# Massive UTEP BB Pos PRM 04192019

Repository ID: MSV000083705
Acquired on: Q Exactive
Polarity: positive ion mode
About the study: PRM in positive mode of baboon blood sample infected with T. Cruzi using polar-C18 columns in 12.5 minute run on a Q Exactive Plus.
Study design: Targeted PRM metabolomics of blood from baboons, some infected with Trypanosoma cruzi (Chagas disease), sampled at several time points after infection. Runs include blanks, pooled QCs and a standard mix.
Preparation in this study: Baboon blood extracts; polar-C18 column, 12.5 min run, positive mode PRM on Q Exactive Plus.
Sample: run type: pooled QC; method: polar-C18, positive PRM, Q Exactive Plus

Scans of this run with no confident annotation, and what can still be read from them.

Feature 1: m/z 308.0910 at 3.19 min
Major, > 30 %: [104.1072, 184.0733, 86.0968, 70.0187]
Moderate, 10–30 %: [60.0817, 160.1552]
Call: Fragments with one fitting formula: 104.1072 C5H14NO+, 86.0968 C5H12N+, 60.0817 C3H10N+.

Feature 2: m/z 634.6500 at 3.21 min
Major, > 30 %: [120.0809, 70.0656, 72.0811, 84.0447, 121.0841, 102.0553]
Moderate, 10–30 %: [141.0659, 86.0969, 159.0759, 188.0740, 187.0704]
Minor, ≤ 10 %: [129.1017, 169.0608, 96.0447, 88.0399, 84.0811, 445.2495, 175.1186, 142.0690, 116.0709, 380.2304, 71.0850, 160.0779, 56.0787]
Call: Fragments with one fitting formula: 120.0809 C8H10N+, 116.0709 C5H10NO2+, 102.0553 C4H8NO2+, 88.0399 C3H6NO2+, 86.0969 C5H12N+, 84.0811 C5H10N+, 84.0447 C4H6NO+, 72.0811 C4H10N+, 71.0850 C5H11+, 70.0656 C4H8N+. Tentative formulas, best first: C42H84NO2+, score 0.38.

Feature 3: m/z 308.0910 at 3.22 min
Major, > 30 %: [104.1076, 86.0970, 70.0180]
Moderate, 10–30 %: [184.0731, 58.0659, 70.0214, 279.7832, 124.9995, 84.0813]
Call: Best ion formula, uncertain: C17H11N5Na+. A better scan would help confirm this. Some main peaks are unassigned, so the spectrum may be mixed.

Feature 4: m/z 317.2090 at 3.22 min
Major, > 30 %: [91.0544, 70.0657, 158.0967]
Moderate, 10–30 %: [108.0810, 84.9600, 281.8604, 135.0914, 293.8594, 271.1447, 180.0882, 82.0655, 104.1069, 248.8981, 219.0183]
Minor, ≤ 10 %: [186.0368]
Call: Fragments with one fitting formula: 108.0810 C7H10N+, 104.1069 C5H14NO+, 91.0544 C7H7+, 82.0655 C5H8N+, 70.0657 C4H8N+.

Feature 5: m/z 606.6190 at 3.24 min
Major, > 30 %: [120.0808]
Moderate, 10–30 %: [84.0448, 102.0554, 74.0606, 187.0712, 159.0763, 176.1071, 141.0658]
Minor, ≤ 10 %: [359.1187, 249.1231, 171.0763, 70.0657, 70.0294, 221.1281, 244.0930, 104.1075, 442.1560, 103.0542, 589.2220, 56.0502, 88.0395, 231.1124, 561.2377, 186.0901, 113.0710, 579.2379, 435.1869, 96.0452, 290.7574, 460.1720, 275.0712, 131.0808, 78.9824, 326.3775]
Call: Fragments with one fitting formula: 104.1075 C5H14NO+, 102.0554 C4H8NO2+, 84.0448 C4H6NO+, 74.0606 C3H8NO+, 70.0657 C4H8N+, 70.0294 C3H4NO+. Tentative formulas, best first: C40H80NO2+, score 0.41.

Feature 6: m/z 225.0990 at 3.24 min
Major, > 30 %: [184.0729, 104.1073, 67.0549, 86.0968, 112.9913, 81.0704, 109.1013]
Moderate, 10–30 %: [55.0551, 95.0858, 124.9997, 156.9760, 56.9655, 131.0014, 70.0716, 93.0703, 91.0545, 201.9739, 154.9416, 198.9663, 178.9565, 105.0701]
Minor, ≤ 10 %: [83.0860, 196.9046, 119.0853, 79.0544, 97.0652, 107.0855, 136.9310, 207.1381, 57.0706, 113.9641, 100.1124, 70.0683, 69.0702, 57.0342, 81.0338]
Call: Fragments with one fitting formula: 109.1013 C8H13+, 105.0701 C8H9+, 104.1073 C5H14NO+, 100.1124 C6H14N+, 95.0858 C7H11+, 93.0703 C7H9+, 91.0545 C7H7+, 86.0968 C5H12N+, 83.0860 C6H11+, 81.0704 C6H9+, 79.0544 C6H7+, 69.0702 C5H9+, 67.0549 C5H7+, 57.0706 C4H9+, 57.0342 C3H5O+, 55.0551 C4H7+. Tentative formulas, best first: C9H13N4O3+, score 0.11.

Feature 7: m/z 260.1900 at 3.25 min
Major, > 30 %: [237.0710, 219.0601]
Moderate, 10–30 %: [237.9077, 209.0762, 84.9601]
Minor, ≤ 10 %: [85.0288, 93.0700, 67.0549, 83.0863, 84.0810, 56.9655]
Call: Fragments with one fitting formula: 84.0810 C5H10N+, 83.0863 C6H11+, 67.0549 C5H7+.

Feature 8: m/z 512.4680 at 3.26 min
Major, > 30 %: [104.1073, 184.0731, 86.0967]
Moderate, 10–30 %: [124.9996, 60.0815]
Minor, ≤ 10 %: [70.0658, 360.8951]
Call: Fragments with one fitting formula: 104.1073 C5H14NO+, 86.0967 C5H12N+, 70.0658 C4H8N+, 60.0815 C3H10N+.

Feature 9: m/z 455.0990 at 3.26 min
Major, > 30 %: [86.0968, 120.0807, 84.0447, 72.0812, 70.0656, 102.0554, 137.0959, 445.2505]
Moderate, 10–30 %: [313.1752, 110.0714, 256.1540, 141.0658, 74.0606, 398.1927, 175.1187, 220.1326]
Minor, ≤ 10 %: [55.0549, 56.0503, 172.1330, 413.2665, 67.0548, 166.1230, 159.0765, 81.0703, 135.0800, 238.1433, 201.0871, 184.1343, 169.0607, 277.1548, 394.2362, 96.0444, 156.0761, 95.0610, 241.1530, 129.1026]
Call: Fragments with one fitting formula: 102.0554 C4H8NO2+, 95.0610 C5H7N2+, 86.0968 C5H12N+, 84.0447 C4H6NO+, 81.0703 C6H9+, 74.0606 C3H8NO+, 72.0812 C4H10N+, 70.0656 C4H8N+, 67.0548 C5H7+, 56.0503 C3H6N+, 55.0549 C4H7+.

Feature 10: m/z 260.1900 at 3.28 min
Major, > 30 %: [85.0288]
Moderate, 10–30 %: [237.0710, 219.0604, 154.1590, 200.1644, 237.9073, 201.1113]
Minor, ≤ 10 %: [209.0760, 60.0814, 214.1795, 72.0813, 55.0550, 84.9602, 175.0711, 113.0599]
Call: Fragments with one fitting formula: 154.1590 C10H20N+, 72.0813 C4H10N+, 60.0814 C3H10N+.

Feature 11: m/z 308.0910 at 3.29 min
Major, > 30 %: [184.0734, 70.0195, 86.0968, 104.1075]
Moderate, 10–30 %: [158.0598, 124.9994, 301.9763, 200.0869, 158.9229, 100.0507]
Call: Fragments with one fitting formula: 104.1075 C5H14NO+, 86.0968 C5H12N+.

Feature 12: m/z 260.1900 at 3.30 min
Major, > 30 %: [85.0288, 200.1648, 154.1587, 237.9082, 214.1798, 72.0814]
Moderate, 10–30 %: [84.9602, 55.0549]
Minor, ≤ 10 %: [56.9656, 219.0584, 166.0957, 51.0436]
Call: Fragments with one fitting formula: 154.1587 C10H20N+, 72.0814 C4H10N+, 55.0549 C4H7+.

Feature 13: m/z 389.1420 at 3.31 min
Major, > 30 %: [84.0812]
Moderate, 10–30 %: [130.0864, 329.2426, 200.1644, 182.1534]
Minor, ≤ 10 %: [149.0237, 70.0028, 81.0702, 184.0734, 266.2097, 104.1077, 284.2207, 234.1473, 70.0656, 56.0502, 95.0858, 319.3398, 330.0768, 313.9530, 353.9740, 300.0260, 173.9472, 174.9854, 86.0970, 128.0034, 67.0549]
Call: Fragments with one fitting formula: 84.0812 C5H10N+, 81.0702 C6H9+.

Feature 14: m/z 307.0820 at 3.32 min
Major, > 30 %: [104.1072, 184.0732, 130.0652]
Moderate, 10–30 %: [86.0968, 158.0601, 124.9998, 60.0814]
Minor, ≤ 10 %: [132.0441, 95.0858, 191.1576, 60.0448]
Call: Fragments with one fitting formula: 130.0652 C9H8N+, 104.1072 C5H14NO+, 86.0968 C5H12N+, 60.0814 C3H10N+.

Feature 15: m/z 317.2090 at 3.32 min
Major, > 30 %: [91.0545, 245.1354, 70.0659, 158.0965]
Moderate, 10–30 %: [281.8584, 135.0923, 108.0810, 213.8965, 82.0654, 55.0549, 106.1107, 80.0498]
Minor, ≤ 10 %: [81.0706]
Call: Fragments with one fitting formula: 108.0810 C7H10N+, 91.0545 C7H7+, 82.0654 C5H8N+, 81.0706 C6H9+, 80.0498 C5H6N+, 70.0659 C4H8N+, 55.0549 C4H7+.
